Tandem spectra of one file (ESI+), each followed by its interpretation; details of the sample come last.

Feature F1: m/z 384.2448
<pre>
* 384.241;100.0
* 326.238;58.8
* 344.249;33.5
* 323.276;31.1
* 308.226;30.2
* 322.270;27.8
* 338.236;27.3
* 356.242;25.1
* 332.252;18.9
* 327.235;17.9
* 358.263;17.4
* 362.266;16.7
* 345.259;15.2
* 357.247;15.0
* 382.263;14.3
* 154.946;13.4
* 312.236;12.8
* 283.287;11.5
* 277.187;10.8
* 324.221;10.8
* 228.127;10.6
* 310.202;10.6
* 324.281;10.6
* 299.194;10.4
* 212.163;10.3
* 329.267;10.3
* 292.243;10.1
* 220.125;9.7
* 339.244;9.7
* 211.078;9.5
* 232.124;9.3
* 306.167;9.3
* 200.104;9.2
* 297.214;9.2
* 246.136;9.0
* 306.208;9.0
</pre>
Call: Mass differences fit CH2O2 to 338.236, C2H4O2 to 324.221. tR 642 s.

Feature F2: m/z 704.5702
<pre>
* 184.072;100.0 (C5H15NO4P+)
* 563.533;22.6
* 405.206;21.1
* 407.323;16.9
* 402.182;16.5
* 134.998;14.6
* 523.480;13.6
* 636.876;12.8
* 655.794;11.5
* 406.288;11.1
* 520.847;11.1
* 407.286;10.5
* 281.070;10.3
* 346.940;10.3
* 644.200;10.2
* 564.544;10.0
* 405.241;9.8 (C20H38O6P+)
* 644.012;9.8
* 172.118;9.6
* 405.277;9.6 (C21H42O5P+)
* 335.263;9.2
* 91.055;9.0 (C7H7+)
* 392.904;9.0
* 659.954;9.0
* 173.075;8.8
* 435.031;8.8
* 477.321;8.8
* 185.078;8.6
* 405.107;8.6
* 440.907;8.6
* 604.943;8.6
* 640.457;8.6
* 603.016;8.4
* 624.014;8.4
* 608.796;8.2
* 401.176;8.0
</pre>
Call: A weak lead: PC O-31:1, C39H78NO7P, [M+H]+. A better scan would help confirm this. Estimated probability 0.64. tR 647 s.

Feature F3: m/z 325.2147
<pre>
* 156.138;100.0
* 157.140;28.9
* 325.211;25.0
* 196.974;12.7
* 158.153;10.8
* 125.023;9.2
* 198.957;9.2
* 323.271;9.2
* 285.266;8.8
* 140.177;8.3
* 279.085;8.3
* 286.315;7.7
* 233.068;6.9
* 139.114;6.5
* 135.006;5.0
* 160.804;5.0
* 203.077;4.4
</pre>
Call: Ion formula probably C20H30NaO2+. This ion alone may not settle the call. Some main peaks are unassigned, so the spectrum may be mixed. tR 668 s.

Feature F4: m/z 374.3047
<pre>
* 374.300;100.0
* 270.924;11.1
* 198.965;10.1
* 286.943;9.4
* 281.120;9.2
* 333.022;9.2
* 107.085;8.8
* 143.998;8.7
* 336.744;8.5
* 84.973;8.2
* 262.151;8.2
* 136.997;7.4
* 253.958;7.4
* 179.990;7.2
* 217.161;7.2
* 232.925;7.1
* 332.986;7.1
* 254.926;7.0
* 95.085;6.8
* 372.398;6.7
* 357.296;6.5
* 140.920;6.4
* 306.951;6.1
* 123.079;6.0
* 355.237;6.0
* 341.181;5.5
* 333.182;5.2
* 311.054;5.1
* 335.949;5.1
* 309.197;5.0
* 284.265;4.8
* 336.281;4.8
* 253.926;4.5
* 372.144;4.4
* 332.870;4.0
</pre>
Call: Ion formula probably C22H41NNaO2+. This ion alone may not settle the call. tR 669 s.

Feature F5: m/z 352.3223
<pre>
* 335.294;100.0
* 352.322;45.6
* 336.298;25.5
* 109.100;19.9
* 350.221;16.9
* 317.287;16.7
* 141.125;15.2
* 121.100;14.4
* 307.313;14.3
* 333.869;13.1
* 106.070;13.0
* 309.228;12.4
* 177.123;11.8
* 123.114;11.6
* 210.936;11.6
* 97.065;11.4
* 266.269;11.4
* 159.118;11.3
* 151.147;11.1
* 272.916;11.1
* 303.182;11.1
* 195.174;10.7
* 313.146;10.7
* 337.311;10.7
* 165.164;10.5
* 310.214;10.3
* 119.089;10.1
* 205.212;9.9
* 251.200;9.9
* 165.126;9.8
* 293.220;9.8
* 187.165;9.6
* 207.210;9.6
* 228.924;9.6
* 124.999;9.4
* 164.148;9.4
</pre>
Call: Ion formula probably C22H42NO2+. tR 674 s.

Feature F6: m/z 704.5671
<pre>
* 184.073;100.0
* 185.075;16.1
* 563.539;14.5 (C37H71O3+)
* 564.543;13.0
* 451.260;12.3
* 377.072;11.1
* 430.931;10.6
* 296.861;10.0
* 408.898;10.0
* 314.020;9.0
* 463.338;8.7
* 622.027;8.4
* 270.996;8.2
* 305.151;7.9
* 338.276;7.9
* 493.293;7.7
* 595.270;7.7
* 450.297;7.6 (C22H45NO6P+)
* 143.137;7.4
* 247.091;7.4 (C7H20O7P+)
* 661.427;7.4
* 268.864;7.3
* 645.008;7.3
* 387.342;7.1
* 396.882;7.1
* 476.974;7.1
* 701.172;7.1
* 304.897;7.0
* 292.808;6.8
* 565.537;6.8
* 179.040;6.5
* 443.154;6.5
* 447.876;6.5
* 506.217;6.5
* 604.629;6.5
* 664.132;6.5
</pre>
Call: A weak lead: PC O-31:1, C39H78NO7P, [M+H]+. A better scan would help confirm this. Estimated probability 0.65. tR 677 s.

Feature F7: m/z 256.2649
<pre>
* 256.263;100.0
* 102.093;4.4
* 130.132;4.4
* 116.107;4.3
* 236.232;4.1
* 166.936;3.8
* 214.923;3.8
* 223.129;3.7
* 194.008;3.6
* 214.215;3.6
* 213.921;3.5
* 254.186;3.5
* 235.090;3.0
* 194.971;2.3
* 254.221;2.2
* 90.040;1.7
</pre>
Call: Ion formula probably C16H34NO+. A better scan would help confirm this. tR 679 s.

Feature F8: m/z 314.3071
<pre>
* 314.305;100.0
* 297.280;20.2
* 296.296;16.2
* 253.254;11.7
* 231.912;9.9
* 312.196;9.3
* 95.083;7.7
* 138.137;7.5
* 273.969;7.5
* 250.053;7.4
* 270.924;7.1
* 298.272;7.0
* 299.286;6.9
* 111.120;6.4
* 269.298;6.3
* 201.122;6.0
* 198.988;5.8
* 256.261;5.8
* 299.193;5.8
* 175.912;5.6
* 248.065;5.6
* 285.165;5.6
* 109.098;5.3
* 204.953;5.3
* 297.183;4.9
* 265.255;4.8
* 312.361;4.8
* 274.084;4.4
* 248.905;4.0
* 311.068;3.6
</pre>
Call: The ion is C19H40NO2+. tR 681 s.

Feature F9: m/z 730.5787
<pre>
* 184.072;100.0 (C5H15NO4P+)
* 730.571;42.1 (C41H81NO7P+ precursor)
* 589.558;40.6 (C39H73O3+)
* 367.231;17.5
* 728.560;17.5
* 185.077;15.5
* 591.583;14.6
* 337.106;14.4
* 141.088;13.8
* 727.567;13.8
* 270.983;13.6
* 361.075;12.6
* 121.100;12.2 (C9H13+)
* 125.132;12.2 (C9H17+)
* 512.230;11.8
* 590.567;11.5 (C35H77NO3P+)
* 525.480;11.3
* 686.134;11.3
* 615.364;11.1
* 700.466;10.3
* 309.309;9.7
* 390.270;9.7
* 489.811;9.5
* 588.545;9.5 (C35H75NO3P+)
* 622.027;9.5
* 713.595;9.5
* 368.239;9.3
* 727.452;9.1
* 113.060;8.9 (C6H9O2+)
* 278.965;8.9
* 306.285;8.9
* 307.299;8.9 (C21H39O+)
* 504.829;8.5
* 544.518;8.5
* 552.924;8.5
* 545.506;8.2
</pre>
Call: Ion formula probably C41H81NO7P+. Estimated probability 0.57. tR 688 s.

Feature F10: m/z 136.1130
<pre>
* 136.112;100.0 (C9H14N+ precursor)
* 121.088;72.9
* 120.082;25.2 (C8H10N+)
* 134.097;24.5
* 106.065;21.0 (C7H8N+)
* 107.071;17.0
* 122.091;14.8
* 47.068;9.4
* 119.070;8.2
* 123.086;7.5
* 117.069;6.3
* 94.071;6.2
* 94.107;3.5
</pre>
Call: The ion is C9H14N+. A better scan would help confirm this. Estimated probability 0.98. tR 695 s.

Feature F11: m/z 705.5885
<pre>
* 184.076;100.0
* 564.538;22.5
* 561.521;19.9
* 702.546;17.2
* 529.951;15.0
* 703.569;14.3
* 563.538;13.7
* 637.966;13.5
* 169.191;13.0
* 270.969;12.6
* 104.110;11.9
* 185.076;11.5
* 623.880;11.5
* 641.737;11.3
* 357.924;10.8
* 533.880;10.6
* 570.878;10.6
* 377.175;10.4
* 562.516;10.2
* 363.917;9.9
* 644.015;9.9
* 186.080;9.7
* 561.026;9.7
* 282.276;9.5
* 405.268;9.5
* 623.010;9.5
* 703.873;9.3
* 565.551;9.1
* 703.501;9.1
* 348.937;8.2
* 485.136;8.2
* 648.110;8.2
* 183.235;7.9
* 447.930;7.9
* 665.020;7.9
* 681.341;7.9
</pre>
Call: A weak lead: SM 34:0;O2, C39H81N2O6P, [M+H]+. tR 700 s.

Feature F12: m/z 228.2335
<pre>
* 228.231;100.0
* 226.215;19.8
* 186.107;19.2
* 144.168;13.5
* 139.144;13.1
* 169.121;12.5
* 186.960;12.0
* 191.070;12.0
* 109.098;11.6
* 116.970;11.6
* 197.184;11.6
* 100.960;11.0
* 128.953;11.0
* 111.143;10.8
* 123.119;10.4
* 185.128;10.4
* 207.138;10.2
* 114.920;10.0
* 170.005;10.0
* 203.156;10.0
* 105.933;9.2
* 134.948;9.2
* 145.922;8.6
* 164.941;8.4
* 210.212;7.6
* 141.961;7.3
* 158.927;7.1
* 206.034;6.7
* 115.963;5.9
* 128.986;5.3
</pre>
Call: Ion formula probably C14H30NO+. A better scan would help confirm this. Some main peaks are unassigned, so the spectrum may be mixed. tR 703 s.

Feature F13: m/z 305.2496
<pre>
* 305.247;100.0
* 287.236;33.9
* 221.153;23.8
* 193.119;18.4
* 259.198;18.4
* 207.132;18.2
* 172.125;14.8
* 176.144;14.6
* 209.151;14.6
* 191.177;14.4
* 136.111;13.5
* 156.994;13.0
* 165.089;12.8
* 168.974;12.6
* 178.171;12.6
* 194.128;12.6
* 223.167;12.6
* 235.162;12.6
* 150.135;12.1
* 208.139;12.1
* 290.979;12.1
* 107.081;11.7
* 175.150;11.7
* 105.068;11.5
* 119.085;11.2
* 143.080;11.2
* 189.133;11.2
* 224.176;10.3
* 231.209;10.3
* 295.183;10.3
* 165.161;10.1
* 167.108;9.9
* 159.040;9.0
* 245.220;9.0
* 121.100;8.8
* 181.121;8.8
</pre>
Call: The ion is C20H33O2+. tR 708 s.

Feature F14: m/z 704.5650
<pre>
* 184.073;100.0
* 563.541;52.3 (C37H71O3+)
* 561.528;25.5 (C37H69O3+)
* 564.545;24.8
* 185.075;20.2
* 166.089;16.8
* 307.984;16.0
* 645.012;15.7
* 432.929;13.3
* 685.577;13.3
* 499.135;12.9
* 565.560;12.9 (C37H73O3+)
* 125.004;12.4
* 553.453;12.4 (C30H66O6P+)
* 587.150;12.0
* 425.827;11.5
* 704.563;11.5 (C39H79NO7P+ precursor)
* 430.927;11.3
* 135.001;11.1
* 636.464;10.2
* 443.125;10.0
* 644.025;9.8
* 564.590;9.5
* 568.062;9.5
* 701.520;9.5
* 376.314;9.1
* 308.294;8.9 (C20H38NO+)
* 356.927;8.9
* 394.322;8.6
* 578.526;8.6 (C33H73NO4P+)
* 309.288;8.4
* 282.273;8.2
* 319.105;8.0
* 559.806;8.0
* 660.097;8.0
* 270.973;7.8
</pre>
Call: Ion formula probably C39H79NO7P+. Likely class: Glycerophospholipids. A better scan would help confirm this. Estimated probability 0.73. tR 708 s.

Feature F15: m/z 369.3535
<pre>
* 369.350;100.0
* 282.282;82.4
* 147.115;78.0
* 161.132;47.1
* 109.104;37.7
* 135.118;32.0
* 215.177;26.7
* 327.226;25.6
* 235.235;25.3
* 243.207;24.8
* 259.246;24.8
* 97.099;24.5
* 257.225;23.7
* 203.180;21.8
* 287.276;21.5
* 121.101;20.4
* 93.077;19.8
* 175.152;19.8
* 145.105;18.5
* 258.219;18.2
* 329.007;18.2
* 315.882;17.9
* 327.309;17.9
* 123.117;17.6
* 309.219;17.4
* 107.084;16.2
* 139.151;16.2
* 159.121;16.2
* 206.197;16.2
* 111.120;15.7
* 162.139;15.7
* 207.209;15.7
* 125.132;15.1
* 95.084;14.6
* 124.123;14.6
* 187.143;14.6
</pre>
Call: Ion formula probably C27H45+. tR 709 s.

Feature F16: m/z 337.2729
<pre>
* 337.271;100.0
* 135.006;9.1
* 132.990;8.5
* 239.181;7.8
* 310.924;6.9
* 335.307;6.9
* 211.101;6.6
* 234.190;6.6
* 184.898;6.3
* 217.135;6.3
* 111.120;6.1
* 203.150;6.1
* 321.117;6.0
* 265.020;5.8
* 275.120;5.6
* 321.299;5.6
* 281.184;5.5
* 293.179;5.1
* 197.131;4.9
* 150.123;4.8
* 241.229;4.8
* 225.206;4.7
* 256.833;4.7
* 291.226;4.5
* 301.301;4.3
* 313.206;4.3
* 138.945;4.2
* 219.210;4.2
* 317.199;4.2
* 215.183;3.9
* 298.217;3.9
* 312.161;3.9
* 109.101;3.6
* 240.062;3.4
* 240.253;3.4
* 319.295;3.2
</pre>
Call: The ion is C19H38NaO3+. This ion alone may not settle the call. tR 712 s.

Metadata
Organism or sample type: Lactobacillus fermentum
MS platform: maXis
Preparation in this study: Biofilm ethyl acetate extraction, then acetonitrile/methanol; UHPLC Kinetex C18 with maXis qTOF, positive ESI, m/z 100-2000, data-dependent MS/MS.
Sample metadata: material: biofilm extract
Dataset: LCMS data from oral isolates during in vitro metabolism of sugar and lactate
